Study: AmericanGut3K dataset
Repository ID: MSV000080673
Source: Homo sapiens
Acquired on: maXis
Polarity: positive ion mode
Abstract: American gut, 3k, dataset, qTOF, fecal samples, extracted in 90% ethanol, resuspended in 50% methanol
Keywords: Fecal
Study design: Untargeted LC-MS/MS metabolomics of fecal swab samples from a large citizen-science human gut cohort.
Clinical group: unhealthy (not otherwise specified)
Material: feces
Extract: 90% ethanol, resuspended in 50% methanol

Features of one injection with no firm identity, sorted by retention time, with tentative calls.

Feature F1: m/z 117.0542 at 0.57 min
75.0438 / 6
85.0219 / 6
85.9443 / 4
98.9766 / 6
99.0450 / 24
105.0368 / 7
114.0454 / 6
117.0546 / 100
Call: Best ion formula, uncertain: C5H9O3+. A better scan would help confirm this.

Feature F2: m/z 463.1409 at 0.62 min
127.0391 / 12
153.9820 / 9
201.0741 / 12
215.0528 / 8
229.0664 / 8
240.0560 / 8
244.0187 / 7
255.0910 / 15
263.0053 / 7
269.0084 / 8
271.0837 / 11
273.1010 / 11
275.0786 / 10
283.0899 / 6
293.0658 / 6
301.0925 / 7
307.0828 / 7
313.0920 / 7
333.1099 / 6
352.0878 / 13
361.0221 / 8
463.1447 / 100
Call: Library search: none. No formula scored well. Low-mass fragments fit 127.0391 C6H7O3+.

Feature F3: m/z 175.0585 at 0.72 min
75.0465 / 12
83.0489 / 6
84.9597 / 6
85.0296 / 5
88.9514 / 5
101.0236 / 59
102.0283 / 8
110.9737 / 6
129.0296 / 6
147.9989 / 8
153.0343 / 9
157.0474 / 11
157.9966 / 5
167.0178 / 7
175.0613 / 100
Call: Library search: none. No formula scored well. Neutral losses: H2O to 157.0474. Low-mass fragments fit 101.0236 C4H5O3+.

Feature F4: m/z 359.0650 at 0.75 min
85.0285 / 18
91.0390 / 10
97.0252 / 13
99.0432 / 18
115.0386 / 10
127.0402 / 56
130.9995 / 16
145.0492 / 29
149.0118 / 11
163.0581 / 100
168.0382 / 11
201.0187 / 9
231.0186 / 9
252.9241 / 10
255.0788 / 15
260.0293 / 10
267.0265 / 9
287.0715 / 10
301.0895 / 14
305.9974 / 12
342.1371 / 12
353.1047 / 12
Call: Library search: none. No formula scored well. Low-mass fragments fit 115.0386 C5H7O3+, 91.0390 C3H7O3+, 85.0285 C4H5O2+.

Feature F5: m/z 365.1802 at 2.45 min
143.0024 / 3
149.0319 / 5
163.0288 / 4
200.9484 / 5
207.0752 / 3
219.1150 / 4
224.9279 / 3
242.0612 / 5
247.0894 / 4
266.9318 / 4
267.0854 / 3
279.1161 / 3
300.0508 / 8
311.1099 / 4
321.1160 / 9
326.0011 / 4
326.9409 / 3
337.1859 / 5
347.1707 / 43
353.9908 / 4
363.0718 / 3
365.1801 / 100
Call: Best ion formula, uncertain: C15H26N4NaO5+. This ion alone may not settle the call.

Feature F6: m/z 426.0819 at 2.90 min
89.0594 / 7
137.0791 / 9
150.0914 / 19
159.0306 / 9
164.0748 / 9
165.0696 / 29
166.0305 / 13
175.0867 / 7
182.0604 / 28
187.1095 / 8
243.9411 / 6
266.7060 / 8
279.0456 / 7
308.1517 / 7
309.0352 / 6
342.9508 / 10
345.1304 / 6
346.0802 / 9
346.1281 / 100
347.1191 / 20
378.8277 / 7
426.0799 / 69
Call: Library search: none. No formula scored well. Low-mass fragments fit 150.0914 C9H12NO+, 89.0594 C4H9O2+.

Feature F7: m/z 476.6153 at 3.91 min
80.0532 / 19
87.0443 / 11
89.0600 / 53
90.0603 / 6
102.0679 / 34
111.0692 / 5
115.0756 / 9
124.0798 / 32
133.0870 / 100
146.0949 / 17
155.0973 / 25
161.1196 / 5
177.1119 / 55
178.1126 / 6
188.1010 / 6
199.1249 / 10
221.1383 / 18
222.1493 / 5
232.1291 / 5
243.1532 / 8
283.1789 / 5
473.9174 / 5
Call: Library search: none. No formula scored well. Low-mass fragments fit 115.0756 C6H11O2+, 89.0600 C4H9O2+, 87.0443 C4H7O2+.

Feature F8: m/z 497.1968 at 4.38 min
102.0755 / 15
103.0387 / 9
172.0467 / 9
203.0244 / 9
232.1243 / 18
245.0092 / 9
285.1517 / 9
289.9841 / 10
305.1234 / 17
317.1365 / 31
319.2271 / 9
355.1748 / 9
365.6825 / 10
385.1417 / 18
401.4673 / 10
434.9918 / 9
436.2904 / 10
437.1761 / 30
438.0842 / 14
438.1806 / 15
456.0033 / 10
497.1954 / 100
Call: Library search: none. No formula scored well. Neutral losses: C2H4O2 to 437.1761. Low-mass fragments fit 103.0387 C4H7O3+.

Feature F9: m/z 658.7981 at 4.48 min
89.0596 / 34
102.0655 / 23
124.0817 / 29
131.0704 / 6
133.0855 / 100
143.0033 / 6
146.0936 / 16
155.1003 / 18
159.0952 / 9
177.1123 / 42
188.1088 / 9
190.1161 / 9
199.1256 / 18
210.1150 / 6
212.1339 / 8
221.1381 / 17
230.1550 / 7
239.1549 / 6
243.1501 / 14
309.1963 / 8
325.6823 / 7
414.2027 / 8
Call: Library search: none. No formula scored well. Low-mass fragments fit 131.0704 C6H11O3+, 102.0655 C3H8N3O+, 89.0596 C4H9O2+.

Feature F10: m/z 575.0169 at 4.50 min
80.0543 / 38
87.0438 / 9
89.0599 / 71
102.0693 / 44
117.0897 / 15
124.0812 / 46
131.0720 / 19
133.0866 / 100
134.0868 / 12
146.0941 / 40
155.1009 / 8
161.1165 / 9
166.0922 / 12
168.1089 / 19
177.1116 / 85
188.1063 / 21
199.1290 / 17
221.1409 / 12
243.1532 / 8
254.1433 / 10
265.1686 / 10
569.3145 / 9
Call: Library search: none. No formula scored well. Low-mass fragments fit 133.0866 C6H13O3+, 89.0599 C4H9O2+, 87.0438 C4H7O2+.

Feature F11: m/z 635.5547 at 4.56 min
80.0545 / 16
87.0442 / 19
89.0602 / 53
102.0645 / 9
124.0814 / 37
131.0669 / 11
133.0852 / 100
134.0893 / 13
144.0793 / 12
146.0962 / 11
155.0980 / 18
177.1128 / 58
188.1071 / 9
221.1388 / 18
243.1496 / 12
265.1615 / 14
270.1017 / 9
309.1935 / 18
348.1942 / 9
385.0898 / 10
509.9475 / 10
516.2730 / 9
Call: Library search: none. No formula scored well. Low-mass fragments fit 146.0962 C10H12N+, 89.0602 C4H9O2+, 87.0442 C4H7O2+.

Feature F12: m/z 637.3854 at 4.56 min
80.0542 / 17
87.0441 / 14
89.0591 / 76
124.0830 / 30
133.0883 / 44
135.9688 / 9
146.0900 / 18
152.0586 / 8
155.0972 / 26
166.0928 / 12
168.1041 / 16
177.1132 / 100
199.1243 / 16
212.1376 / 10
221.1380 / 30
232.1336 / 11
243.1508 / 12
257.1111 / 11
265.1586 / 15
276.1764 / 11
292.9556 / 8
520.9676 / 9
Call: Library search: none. No formula scored well. Low-mass fragments fit 89.0591 C4H9O2+, 87.0441 C4H7O2+.

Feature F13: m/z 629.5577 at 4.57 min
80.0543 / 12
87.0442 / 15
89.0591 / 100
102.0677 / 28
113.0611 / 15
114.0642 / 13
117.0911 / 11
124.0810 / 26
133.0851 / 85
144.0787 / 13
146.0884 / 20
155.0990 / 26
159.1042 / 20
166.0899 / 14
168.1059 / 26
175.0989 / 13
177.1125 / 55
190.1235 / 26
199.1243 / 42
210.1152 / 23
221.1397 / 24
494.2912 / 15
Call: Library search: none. No formula scored well. Low-mass fragments fit 117.0911 C6H13O2+, 89.0591 C4H9O2+, 87.0442 C4H7O2+.

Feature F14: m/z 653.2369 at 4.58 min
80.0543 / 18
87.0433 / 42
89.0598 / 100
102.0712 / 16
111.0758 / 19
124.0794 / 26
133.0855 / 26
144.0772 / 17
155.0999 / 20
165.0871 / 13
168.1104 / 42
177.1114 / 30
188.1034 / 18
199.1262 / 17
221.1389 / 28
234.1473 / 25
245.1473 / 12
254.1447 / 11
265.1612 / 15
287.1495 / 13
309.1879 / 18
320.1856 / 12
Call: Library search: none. No formula scored well. Low-mass fragments fit 89.0598 C4H9O2+, 87.0433 C4H7O2+.

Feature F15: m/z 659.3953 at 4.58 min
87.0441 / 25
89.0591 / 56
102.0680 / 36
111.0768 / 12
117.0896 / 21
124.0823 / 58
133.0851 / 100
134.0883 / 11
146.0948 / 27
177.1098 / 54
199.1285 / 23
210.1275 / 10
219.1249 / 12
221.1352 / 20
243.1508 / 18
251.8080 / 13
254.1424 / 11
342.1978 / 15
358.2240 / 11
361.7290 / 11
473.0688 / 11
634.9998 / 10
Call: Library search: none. No formula scored well. Low-mass fragments fit 89.0591 C4H9O2+, 87.0441 C4H7O2+.
